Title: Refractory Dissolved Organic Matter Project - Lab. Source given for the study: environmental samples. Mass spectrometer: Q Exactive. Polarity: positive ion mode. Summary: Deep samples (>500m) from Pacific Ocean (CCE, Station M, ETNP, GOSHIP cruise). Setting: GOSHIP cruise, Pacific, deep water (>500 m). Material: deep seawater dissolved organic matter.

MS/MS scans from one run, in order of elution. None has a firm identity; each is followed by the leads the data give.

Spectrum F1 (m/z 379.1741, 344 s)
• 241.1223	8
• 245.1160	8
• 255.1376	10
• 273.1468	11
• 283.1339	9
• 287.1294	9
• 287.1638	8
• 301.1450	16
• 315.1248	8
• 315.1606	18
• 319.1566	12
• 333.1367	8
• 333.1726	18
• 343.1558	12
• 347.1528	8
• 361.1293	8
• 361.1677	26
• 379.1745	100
Ion formula C20H27O7+; adduct and structure open. A better scan would help confirm this.

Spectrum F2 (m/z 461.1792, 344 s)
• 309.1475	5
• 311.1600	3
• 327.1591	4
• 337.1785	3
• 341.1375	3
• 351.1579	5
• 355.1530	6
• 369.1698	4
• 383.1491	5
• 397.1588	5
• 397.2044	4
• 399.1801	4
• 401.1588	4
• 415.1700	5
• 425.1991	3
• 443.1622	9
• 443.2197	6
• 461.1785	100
Best ion formula, uncertain: C24H29O9+. This ion alone may not settle the call. (p = 0.80).
Assigned peaks: 309.1475 C20H21O3+ | 337.1785 C22H25O3+ | 341.1375 C20H21O5+ | 351.1579 C22H23O4+ | 355.1530 C21H23O5+ | 399.1801 C23H27O6+ | 401.1588 C22H25O7+ | 461.1785 C24H29O9+ precursor

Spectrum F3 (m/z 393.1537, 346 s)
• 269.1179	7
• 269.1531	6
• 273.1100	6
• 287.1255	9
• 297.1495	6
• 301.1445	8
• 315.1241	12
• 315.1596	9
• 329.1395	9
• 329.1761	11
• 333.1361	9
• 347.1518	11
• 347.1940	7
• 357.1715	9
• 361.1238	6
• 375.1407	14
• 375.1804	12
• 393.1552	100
Ion formula C20H25O8+; adduct and structure open. A better scan would help confirm this.
